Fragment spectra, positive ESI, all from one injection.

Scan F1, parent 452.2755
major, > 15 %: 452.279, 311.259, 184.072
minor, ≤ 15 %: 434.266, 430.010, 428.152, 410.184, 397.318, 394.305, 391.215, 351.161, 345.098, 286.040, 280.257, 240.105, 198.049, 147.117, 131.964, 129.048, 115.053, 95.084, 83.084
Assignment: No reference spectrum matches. No formula scored well. By mass alone: 147.117 C11H15+, 83.084 C6H11+. It comes off at 477 s.

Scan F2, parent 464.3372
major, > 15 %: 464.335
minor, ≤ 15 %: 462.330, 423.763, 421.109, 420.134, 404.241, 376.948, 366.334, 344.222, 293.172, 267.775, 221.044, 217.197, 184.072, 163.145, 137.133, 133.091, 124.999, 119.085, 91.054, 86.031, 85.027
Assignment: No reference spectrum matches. No formula scored well. By mass alone: 137.133 C10H17+, 119.085 C9H11+, 91.054 C7H7+. It comes off at 473 s.

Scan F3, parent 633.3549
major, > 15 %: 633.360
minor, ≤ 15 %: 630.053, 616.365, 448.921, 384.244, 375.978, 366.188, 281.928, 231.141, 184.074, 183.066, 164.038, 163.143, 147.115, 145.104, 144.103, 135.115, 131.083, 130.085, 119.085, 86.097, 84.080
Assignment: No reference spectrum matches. No formula scored well. By mass alone: 119.085 C9H11+, 86.097 C5H12N+, 84.080 C5H10N+. It comes off at 458 s.

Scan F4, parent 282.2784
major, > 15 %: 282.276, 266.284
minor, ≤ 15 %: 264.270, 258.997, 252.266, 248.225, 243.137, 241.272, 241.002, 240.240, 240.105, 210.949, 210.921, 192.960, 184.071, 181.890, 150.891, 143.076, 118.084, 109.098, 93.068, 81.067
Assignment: Best ion formula, uncertain: C18H36NO+. It comes off at 474 s.

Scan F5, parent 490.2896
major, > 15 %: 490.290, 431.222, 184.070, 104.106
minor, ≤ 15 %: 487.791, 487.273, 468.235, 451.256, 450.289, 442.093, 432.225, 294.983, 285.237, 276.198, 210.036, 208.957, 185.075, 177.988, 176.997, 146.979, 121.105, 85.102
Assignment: Likely the lipid LPC 14:0 (C22H46NO7P, [M+Na]+). It comes off at 462 s.

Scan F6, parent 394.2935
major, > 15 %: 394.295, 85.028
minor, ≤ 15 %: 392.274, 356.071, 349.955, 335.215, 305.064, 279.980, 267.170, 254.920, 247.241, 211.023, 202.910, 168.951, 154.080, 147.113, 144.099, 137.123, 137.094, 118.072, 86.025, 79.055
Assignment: Best ion formula, uncertain: C23H40NO4+. It comes off at 447 s.

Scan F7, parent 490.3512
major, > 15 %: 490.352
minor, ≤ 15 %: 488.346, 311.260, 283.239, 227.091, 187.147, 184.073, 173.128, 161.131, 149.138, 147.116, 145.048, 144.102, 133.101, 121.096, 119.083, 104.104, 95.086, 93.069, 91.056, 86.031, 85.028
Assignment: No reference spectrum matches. No formula scored well. By mass alone: 149.138 C5H17N4O+, 147.116 C11H15+, 144.102 C7H14NO2+, 133.101 C10H13+, 95.086 C7H11+. It comes off at 482 s.

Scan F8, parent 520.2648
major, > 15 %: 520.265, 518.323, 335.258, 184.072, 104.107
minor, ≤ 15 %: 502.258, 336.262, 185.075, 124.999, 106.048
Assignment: Composition C24H43NO9P+; not identified further. Likely class: Glycerophospholipids. (p = 0.95). It comes off at 471 s.
Annotated peaks: m/z 104.107 C5H14NO+ | m/z 106.048 C3H8NO3+ | m/z 124.999 C2H6O4P+ | m/z 184.072 C5H15NO4P+ | m/z 335.258 C21H35O3+ | m/z 502.258 C24H41NO8P+ (loss of H2O) | m/z 520.265 C24H43NO9P+ (precursor)

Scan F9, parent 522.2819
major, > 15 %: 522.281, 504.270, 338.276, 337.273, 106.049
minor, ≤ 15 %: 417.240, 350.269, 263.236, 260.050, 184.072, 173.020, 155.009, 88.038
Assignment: A weak lead: LPS 18:2, C24H44NO9P, [M+H]+. This scan alone may not settle the call. (p = 0.54). It comes off at 488 s.
Annotated peaks: m/z 88.038 C3H6NO2+ | m/z 106.049 C3H8NO3+ | m/z 155.009 C3H8O5P+ | m/z 173.020 C3H10O6P+ | m/z 184.072 C5H15NO4P+ | m/z 263.236 C18H31O+ | m/z 337.273 C21H37O3+ | m/z 350.269 C21H36NO3+ | m/z 417.240 C21H38O6P+ | m/z 504.270 C24H43NO8P+ (loss of H2O) | m/z 522.281 C24H45NO9P+ (precursor)

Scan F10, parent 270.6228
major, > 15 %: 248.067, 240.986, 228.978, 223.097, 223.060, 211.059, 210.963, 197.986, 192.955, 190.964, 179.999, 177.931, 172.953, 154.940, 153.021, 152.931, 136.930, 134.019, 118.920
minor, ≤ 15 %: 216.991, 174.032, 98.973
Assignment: Reads as inorganic or metal-containing ion. This scan alone may not settle the call. (p = 0.78). It comes off at 484 s.

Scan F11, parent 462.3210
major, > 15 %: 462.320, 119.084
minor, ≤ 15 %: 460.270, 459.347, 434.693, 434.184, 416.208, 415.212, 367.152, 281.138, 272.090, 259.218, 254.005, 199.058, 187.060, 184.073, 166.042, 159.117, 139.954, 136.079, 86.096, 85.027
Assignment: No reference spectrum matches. No formula scored well. By mass alone: 159.117 C12H15+, 86.096 C5H12N+. It comes off at 451 s.

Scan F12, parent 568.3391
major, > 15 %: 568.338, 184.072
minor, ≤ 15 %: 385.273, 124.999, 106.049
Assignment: Likely formula C30H50NO7P ([M+H]+, ion C30H51NO7P+). Likely class: Glycerophospholipids. (p = 0.88). It comes off at 488 s.
Annotated peaks: m/z 106.049 C3H8NO3+ | m/z 124.999 C2H6O4P+ | m/z 184.072 C5H15NO4P+ | m/z 385.273 C25H37O3+ | m/z 568.338 C30H51NO7P+ (precursor)

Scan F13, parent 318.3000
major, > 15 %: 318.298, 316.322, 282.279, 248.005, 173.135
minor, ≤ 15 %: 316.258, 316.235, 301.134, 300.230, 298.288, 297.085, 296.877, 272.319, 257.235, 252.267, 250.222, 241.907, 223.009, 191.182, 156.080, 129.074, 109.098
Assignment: Best ion formula, uncertain: C18H40NO3+. This scan alone may not settle the call. Some main peaks are unassigned, so the spectrum may be mixed. It comes off at 459 s.

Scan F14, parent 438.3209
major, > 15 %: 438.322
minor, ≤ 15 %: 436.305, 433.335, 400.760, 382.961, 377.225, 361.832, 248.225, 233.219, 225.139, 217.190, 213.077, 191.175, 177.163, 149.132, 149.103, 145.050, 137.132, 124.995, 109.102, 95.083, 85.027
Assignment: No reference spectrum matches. No formula scored well. By mass alone: 149.132 C11H17+, 137.132 C10H17+. It comes off at 448 s.

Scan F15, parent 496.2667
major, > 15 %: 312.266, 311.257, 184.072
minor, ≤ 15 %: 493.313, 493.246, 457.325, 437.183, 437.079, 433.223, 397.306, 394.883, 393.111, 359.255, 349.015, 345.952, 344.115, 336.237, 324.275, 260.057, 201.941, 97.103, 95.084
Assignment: Likely the lipid LPS 16:1 (C22H42NO9P, [M+H]+). (p = 0.75). It comes off at 464 s.
Annotated peaks: m/z 95.084 C7H11+ | m/z 184.072 C5H15NO4P+ | m/z 311.257 C19H35O3+ | m/z 336.237 C16H34NO6+

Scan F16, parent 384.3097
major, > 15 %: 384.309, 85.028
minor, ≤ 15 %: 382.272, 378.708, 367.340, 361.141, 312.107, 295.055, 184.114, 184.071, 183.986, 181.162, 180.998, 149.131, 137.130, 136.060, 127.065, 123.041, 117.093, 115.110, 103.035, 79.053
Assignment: Best ion formula, uncertain: C22H42NO4+. It comes off at 477 s.

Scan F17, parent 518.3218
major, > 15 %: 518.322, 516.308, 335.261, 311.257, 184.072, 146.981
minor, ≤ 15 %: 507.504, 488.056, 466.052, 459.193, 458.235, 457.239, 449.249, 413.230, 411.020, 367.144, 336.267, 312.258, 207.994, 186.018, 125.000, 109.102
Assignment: Best ion formula, uncertain: C26H49NO7P+. Likely class: Glycerophospholipids. (p = 0.57). It comes off at 466 s.
Annotated peaks: m/z 109.102 C8H13+ | m/z 125.000 C2H6O4P+ | m/z 184.072 C5H15NO4P+ | m/z 311.257 C19H35O3+ | m/z 518.322 C26H49NO7P+ (precursor)

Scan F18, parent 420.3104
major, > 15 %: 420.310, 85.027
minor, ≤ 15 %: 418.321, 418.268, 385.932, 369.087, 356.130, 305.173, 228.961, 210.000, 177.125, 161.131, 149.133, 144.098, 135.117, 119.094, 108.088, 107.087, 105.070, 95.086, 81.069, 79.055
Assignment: Best ion formula, uncertain: C25H42NO4+. (p = 0.61). It comes off at 467 s.
Annotated peaks: m/z 79.055 C6H7+ | m/z 81.069 C6H9+ | m/z 85.027 C4H5O2+ | m/z 95.086 C7H11+ | m/z 105.070 C8H9+ | m/z 135.117 C10H15+ | m/z 161.131 C12H17+ | m/z 177.125 C12H17O+ | m/z 305.173 C18H25O4+ | m/z 420.310 C25H42NO4+ (precursor)

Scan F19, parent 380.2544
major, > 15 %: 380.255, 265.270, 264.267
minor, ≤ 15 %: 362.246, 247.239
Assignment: Composition C18H39NO5P+; not identified further. It comes off at 458 s.

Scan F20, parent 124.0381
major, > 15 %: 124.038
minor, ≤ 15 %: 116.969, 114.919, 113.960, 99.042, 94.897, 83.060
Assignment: Best ion formula, uncertain: C6H6NO2+. This scan alone may not settle the call. It comes off at 472 s.

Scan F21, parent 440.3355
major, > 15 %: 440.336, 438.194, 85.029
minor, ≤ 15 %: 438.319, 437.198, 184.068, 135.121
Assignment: Composition C25H46NO5+; not identified further. This scan alone may not settle the call. It comes off at 467 s.

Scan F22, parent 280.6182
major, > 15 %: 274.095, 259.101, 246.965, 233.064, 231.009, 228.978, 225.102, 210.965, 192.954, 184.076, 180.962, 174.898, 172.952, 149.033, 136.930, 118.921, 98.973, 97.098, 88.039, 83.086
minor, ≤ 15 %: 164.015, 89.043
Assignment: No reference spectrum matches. No formula scored well. It comes off at 481 s.

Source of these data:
Organism: Mus musculus
Acquired on: Bruker impact HD (Q-TOF)
Study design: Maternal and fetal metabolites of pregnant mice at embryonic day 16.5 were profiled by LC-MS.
Time: embryonic day 16.5
Study: Maternal and fetal metabolites GF/SPF E16.5 (mouse)
